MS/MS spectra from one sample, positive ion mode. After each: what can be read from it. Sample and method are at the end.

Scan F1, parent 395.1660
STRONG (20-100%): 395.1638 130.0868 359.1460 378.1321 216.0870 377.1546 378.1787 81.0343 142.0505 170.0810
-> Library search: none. No confident formula. Neutral losses: 2 H2O to 359.1460. Small ions: 142.0505 C6H8NO3+, 130.0868 C6H12NO2+, 81.0343 C5H5O+. Eluted at 0.9 min.

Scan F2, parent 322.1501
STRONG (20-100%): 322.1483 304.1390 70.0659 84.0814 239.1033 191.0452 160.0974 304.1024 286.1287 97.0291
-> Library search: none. No confident formula. Neutral losses: 2 H2O to 286.1287, C6H10O5 to 160.0974. Small ions: 160.0974 C7H14NO3+, 97.0291 C5H5O2+, 84.0814 C5H10N+, 70.0659 C4H8N+. Eluted at 1.0 min.

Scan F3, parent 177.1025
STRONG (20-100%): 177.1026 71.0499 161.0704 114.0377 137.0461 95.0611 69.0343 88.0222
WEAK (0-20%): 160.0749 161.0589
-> Best ion formula, uncertain: C10H13N2O+. Eluted at 1.0 min.

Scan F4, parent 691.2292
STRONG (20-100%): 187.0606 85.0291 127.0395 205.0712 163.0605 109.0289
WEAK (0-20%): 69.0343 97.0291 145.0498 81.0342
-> Best ion formula, uncertain: C26H43O21+. Confidence 0.89. Eluted at 0.9 min.
Peak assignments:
69.0343 = C4H5O+
81.0342 = C5H5O+
85.0291 = C4H5O2+
97.0291 = C5H5O2+
109.0289 = C6H5O2+
127.0395 = C6H7O3+
145.0498 = C6H9O4+
163.0605 = C6H11O5+
187.0606 = C8H11O5+
205.0712 = C8H13O6+

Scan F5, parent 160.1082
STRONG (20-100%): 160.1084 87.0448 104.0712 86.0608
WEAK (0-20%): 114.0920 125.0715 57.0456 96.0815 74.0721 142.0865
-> [M+H]+ of C6H13N3O2; best candidate, uncertain: 4-[(N'-methylcarbamimidoyl)amino]butanoic acid, CN=C(N)NCCCC(=O)O. Confidence 0.58. Eluted at 0.9 min.
Peak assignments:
57.0456 = C2H5N2+
86.0608 = C4H8NO+ loss of C2H6N2O
87.0448 = C4H7O2+ loss of C2H7N3
104.0712 = C4H10NO2+ loss of C2H4N2
125.0715 = C6H9N2O+ loss of H2O + NH3
160.1084 = C6H14N3O2+ (precursor)
Chance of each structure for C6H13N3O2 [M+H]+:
0.58 4-[(N'-methylcarbamimidoyl)amino]butanoic acid, CN=C(N)NCCCC(=O)O
0.42 not listed

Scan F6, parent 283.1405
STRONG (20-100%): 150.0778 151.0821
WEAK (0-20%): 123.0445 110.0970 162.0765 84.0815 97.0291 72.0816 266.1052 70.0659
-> Composition C12H19N4O4+; not identified further. This scan alone may not settle the call. Eluted at 1.0 min.

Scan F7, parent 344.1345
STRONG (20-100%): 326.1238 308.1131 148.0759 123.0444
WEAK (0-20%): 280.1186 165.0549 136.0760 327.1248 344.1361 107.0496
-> Likely N-Fructosyl tyrosine, O=C(O)C(Cc1ccc(O)cc1)NCC1(O)OC(CO)C(O)C1O or a close isomer (C15H21NO8, [M+H]+). Confidence 0.81. Eluted at 0.9 min.
Peak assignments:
107.0496 = C7H7O+
123.0444 = C7H7O2+
136.0760 = C8H10NO+
148.0759 = C9H10NO+
165.0549 = C9H9O3+
280.1186 = C14H18NO5+ loss of CH2O2 + H2O
326.1238 = C15H20NO7+ loss of H2O
344.1361 = C15H22NO8+ (precursor)
Chance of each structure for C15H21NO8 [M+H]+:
0.18 N-(1-deoxy-fructopyranos-1-yl)-tyrosine betaine, O=C(O)C(Cc1ccc(O)cc1)NCC1(O)OCC(O)C(O)C1O
0.17 N-Fructosyl tyrosine, O=C(O)C(Cc1ccc(O)cc1)NCC1(O)OC(CO)C(O)C1O
0.03 O=C(O)C(Cc1ccc(O)cc1)NCC(=O)C(O)C(O)C(O)CO
0.62 not listed

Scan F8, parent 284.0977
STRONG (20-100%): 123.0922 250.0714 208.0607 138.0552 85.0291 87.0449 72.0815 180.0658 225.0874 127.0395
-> Composition C9H18NO9+; not identified further. Eluted at 0.9 min.

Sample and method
Species: Cyrtopodium glutiniferum
Mass spectrometer: Q Exactive Plus
Study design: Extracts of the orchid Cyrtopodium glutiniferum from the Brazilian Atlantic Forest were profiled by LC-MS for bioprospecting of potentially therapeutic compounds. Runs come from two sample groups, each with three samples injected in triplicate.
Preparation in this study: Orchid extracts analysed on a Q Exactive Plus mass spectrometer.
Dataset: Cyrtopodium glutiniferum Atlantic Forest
